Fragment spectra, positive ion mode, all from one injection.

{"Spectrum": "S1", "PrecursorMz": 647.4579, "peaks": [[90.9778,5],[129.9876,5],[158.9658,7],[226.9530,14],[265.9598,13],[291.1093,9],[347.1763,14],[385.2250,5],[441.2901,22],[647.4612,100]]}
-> Composition C42H64O3P+; not identified further. A better scan would help confirm this. Eluted at 10.8 min.

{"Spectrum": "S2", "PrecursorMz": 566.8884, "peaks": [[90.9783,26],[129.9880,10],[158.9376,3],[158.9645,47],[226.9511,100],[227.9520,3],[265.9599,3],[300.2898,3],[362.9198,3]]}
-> Likely inorganic or metal-containing ion. Eluted at 10.8 min.

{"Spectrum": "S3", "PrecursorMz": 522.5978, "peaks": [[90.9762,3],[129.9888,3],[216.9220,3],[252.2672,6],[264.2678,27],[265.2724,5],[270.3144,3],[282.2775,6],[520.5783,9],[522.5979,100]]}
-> Composition C36H76N+; not identified further. A better scan would help confirm this. Eluted at 10.9 min.

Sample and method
Source: Mus musculus
Instrument: impact
Preparation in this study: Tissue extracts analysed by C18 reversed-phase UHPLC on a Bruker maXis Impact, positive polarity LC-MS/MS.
Method: C18 RP-UHPLC positive maXis Impact
Treatment: Candida colonization
Material: cervix
